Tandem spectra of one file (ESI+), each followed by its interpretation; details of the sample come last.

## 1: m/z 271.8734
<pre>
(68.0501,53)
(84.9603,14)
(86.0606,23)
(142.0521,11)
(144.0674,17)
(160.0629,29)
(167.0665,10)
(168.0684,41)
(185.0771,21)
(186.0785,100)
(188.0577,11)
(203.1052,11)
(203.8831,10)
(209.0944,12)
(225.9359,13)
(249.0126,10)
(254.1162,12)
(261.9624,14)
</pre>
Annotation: By mass alone: 68.0501 C4H6N+. Formula: undetermined. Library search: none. tR 31 s.

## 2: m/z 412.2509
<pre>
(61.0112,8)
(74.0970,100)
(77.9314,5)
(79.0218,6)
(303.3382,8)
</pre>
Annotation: Candidate ion formulas, none certain: C22H38NO4S+ (score 0.67, explains 75%). Top candidate: [M+H]+ of C22H37NO4S. Under C22H38NO4S+: peaks explained: 79.0218 C2H7OS+, 74.0970 C4H12N+, 61.0112 C2H5S+. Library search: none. tR 45 s.

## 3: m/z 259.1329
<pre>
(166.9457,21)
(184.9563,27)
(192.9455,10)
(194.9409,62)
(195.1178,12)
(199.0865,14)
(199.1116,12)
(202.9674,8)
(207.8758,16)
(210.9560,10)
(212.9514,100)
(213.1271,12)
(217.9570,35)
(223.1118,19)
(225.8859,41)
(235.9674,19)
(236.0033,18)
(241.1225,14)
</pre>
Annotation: Best ion formula, uncertain: C16H19O3+. Much of the strong signal is not assigned to this ion. tR 124 s.

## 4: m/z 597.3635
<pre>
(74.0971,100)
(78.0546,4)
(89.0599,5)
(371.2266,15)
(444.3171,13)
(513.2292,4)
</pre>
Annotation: By mass alone: 89.0599 C4H9O2+, 74.0971 C4H12N+. Formula: undetermined. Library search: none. tR 188 s.

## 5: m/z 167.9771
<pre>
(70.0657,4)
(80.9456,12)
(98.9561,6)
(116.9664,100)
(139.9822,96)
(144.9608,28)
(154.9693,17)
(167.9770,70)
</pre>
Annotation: Likely inorganic or metal-containing ion. Estimated probability 0.80. tR 280 s.

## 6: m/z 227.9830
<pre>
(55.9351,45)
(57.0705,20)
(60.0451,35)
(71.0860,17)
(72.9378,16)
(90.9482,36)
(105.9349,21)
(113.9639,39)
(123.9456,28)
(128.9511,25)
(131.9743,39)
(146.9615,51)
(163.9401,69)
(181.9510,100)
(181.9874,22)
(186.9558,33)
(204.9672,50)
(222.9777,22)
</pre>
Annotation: Likely inorganic or metal-containing ion. Estimated probability 0.80. tR 392 s.

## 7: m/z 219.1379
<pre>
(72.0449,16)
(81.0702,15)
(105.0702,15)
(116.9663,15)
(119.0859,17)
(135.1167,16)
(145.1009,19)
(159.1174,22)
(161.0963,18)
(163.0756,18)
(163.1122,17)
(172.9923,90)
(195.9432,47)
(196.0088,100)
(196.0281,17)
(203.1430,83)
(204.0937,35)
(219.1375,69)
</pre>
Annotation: Ion formula C14H19O2+; adduct and structure open. tR 404 s.

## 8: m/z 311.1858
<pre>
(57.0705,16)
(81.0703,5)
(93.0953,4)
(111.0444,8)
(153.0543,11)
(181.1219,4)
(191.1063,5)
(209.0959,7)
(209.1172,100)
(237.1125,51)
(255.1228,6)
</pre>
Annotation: C17H27O5+; most likely C17H26O5 as [M+H]+. No structure assigned. Estimated probability 0.87. tR 516 s.
Peak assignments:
- m/z 255.1228 C13H19O5+ (loss of C4H8)
- m/z 237.1125 C13H17O4+ (loss of C4H10O)
- m/z 209.1172 C12H17O3+
- m/z 209.0959 C15H13O+
- m/z 191.1063 C12H15O2+
- m/z 181.1219 C11H17O2+
- m/z 153.0543 C8H9O3+
- m/z 111.0444 C6H7O2+
- m/z 81.0703 C6H9+
- m/z 57.0705 C4H9+

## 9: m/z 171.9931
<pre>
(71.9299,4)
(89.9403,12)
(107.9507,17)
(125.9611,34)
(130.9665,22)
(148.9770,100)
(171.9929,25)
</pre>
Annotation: Likely inorganic or metal-containing ion. Estimated probability 0.80. tR 546 s.

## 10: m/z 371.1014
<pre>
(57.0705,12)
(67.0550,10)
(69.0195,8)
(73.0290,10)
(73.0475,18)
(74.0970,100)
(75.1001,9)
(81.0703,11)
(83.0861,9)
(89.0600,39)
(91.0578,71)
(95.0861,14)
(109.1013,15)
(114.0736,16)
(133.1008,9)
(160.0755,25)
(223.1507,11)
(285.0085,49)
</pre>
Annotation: By mass alone: 133.1008 C10H13+, 109.1013 C8H13+, 95.0861 C7H11+, 89.0600 C4H9O2+, 83.0861 C6H11+, 81.0703 C6H9+, 74.0970 C4H12N+, 73.0290 C3H5O2+, 57.0705 C4H9+. Often a marker: 89.0600 (polyethylene glycol unit); isomers are possible. Formula: undetermined. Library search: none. tR 612 s.

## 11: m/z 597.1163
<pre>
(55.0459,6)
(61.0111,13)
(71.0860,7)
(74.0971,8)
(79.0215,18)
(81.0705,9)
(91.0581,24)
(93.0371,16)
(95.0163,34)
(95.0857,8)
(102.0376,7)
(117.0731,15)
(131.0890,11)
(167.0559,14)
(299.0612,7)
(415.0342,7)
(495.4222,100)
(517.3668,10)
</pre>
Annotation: By mass alone: 95.0857 C7H11+, 81.0705 C6H9+, 74.0971 C4H12N+, 71.0860 C5H11+. Formula: undetermined. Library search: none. tR 623 s.

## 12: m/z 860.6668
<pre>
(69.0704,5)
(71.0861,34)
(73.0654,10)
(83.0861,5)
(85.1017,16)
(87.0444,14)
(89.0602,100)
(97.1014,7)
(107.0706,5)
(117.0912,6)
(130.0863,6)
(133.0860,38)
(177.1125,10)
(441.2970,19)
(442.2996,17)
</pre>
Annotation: C44H94NO14+; most likely C44H90O14 as [M+NH4]+. No structure assigned. Estimated probability 0.85. tR 710 s.
Peak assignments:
- m/z 177.1125 C8H17O4+
- m/z 133.0860 C6H13O3+
- m/z 117.0912 C6H13O2+
- m/z 107.0706 C4H11O3+
- m/z 97.1014 C7H13+
- m/z 89.0602 C4H9O2+
- m/z 87.0444 C4H7O2+
- m/z 85.1017 C6H13+
- m/z 83.0861 C6H11+
- m/z 73.0654 C4H9O+
- m/z 71.0861 C5H11+
- m/z 69.0704 C5H9+
Possible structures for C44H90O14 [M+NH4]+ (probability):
- CCCCCCCCCCCCCCCCCCOCCOCCOCCOCCOCCOCCOCCOCCOCCOCCOCCOCCOCCO (0.51)
- something else (0.49)

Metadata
Mass spectrometer: Q Exactive HF
Preparation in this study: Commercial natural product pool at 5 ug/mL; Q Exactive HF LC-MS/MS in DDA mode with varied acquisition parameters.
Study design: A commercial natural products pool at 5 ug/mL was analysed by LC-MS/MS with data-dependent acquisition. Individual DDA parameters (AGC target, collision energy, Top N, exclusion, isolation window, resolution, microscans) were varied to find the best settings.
This injection: material: commercial natural products pool; dose: 5 ug/mL; method: DDA, AGC target 5E6
Title: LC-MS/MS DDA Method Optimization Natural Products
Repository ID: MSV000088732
